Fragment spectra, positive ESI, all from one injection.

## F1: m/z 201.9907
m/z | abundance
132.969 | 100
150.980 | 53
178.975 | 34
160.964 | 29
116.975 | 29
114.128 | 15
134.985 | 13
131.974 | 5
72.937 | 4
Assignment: Likely inorganic or metal-containing ion. Estimated probability 0.80. RT = 288 s

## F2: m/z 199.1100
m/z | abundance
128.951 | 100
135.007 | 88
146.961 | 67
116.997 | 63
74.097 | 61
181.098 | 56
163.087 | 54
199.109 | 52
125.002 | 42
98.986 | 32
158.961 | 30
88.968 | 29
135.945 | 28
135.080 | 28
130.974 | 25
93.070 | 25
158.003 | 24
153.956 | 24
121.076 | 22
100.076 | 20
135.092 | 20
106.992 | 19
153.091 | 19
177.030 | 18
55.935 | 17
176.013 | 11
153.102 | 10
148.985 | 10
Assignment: Fragments with one fitting formula: 135.092 C8H11N2+, 135.080 C9H11O+, 93.070 C7H9+, 74.097 C4H12N+. RT = 292 s

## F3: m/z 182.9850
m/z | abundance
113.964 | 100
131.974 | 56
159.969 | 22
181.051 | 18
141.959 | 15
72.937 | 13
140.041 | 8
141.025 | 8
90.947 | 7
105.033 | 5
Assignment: Likely inorganic or metal-containing ion. Estimated probability 0.80. RT = 290 s

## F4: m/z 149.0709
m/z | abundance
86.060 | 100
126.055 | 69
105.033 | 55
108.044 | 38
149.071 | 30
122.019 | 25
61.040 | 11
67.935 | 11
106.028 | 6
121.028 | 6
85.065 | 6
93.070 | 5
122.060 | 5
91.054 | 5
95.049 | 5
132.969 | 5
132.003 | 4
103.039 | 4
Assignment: Tentative composition C8H9N2O+. RT = 291 s

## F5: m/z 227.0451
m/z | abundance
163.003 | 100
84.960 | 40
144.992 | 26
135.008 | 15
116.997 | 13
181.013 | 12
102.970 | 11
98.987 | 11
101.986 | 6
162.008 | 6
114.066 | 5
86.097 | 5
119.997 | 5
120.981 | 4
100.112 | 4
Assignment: Unknown. RT = 295 s

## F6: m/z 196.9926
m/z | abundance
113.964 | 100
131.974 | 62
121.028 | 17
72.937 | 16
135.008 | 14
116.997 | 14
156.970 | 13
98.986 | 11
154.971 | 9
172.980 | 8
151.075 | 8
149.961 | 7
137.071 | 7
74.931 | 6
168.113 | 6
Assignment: Likely inorganic or metal-containing ion. Estimated probability 0.80. RT = 289 s

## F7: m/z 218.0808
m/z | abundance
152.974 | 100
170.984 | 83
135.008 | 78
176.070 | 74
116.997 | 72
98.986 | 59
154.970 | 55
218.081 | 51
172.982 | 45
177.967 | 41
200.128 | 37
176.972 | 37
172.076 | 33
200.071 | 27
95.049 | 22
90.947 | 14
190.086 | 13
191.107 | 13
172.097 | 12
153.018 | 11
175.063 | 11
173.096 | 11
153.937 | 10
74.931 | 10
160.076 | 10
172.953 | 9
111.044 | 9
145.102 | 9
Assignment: Tentative composition C12H12NO3+. This spectrum alone may not be enough to confirm it. Much of the strong signal is not assigned to this ion. RT = 296 s

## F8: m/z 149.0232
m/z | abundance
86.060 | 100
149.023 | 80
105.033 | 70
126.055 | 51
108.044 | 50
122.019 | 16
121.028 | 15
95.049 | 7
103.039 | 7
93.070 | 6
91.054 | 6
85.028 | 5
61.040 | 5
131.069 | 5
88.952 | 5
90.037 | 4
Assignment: Tentative composition C8H5O3+. This scan alone may not settle the call. RT = 293 s

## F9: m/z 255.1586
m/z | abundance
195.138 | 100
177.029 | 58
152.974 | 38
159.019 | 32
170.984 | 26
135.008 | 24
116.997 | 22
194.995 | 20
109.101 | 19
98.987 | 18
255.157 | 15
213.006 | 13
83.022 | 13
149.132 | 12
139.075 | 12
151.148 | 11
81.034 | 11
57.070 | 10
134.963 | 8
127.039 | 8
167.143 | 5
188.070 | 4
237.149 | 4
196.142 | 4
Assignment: C14H23O4+; most likely C14H22O4 as [M+H]+. No structure assigned. Much of the strong signal is not assigned to this ion. RT = 283 s

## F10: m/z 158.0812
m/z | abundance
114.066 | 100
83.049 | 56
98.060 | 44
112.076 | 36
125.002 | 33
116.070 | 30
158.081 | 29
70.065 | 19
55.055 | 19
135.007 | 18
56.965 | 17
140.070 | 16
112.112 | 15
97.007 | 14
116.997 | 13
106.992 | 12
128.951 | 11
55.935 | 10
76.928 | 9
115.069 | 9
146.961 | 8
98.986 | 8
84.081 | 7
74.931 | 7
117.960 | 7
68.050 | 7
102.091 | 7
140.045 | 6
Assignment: C7H12NO3+; most likely C7H11NO3 as [M+H]+. No structure assigned. RT = 294 s

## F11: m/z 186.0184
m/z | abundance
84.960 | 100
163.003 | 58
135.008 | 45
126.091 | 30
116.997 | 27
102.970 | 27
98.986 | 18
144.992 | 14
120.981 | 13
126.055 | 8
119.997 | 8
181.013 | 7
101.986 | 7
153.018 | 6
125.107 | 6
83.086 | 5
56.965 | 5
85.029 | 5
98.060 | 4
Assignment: No confident match or formula. RT = 290 s

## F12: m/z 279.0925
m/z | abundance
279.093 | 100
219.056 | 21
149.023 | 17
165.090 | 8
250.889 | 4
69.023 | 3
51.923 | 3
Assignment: Composition C18H16OP+; not identified further. This scan alone may not settle the call. RT = 287 s

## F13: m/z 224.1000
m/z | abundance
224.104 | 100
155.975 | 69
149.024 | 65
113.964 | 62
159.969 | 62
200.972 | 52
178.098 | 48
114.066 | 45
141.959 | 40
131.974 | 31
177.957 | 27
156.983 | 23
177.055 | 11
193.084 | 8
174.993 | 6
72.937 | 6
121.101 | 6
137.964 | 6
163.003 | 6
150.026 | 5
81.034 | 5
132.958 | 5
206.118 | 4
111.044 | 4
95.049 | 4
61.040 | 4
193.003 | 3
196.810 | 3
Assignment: Tentative composition C12H15O4+. What was isolated is the M+1 isotope of that ion. RT = 294 s

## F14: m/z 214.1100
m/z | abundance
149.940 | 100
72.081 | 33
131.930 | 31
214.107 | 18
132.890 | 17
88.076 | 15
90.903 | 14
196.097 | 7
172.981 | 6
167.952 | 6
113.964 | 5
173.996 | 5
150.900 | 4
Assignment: Fragments with one fitting formula: 72.081 C4H10N+. RT = 294 s

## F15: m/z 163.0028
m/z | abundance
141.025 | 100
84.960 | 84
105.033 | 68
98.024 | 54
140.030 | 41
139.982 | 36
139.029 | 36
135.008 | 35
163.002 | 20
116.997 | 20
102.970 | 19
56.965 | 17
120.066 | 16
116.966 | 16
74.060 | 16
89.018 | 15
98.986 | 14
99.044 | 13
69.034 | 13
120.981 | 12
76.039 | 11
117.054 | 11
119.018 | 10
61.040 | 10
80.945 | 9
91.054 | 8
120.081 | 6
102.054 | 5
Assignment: Precursor loses CO to 135.008, CH2O2 to 116.997, CH2O2 + H2O to 98.986. Fragments with one fitting formula: 98.024 C4H4NO2+. RT = 281 s

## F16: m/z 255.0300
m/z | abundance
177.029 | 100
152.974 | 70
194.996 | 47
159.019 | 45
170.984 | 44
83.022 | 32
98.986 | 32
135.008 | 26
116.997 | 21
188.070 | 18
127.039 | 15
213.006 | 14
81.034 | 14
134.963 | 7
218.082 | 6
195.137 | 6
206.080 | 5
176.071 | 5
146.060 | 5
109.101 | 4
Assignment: Fragments with one fitting formula: 127.039 C6H7O3+. RT = 299 s

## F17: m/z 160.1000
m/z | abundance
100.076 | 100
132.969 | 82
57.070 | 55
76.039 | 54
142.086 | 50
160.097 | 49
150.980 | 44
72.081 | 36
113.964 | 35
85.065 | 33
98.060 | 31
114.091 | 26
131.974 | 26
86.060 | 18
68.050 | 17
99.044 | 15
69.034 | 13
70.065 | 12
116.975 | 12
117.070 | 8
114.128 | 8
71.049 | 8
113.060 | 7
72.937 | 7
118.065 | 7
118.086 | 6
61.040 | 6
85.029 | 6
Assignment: Fragments with one fitting formula: 118.065 C8H8N+, 117.070 C9H9+. RT = 292 s

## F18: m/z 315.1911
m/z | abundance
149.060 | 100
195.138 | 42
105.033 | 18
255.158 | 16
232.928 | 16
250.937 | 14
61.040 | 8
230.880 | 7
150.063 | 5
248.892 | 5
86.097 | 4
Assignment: Formula candidates: C15H27N2O5+, score 0.82. Top candidate: [M+H]+ of C15H26N2O5. Under C15H27N2O5+: fragment formulas: 255.158 C14H23O4+, 195.138 C12H19O2+, 149.060 C9H9O2+, 105.033 C7H5O+, 86.097 C5H12N+. RT = 283 s

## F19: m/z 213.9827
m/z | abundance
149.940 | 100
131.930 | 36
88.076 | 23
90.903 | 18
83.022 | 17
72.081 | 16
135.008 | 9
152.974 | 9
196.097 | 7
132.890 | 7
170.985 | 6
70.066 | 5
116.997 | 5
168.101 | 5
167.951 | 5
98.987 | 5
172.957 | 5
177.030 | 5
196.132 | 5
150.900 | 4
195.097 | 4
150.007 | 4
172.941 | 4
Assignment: Likely inorganic or metal-containing ion. Estimated probability 0.80. RT = 300 s

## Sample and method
Acquired on: Q Exactive
Run type: blank
Method: C18 RP-UHPLC positive mode, Q Exactive
Project: SEED Grants - - Urine
Keywords: GNPS, Urine, SEED Grants, Metabolomics
Accession: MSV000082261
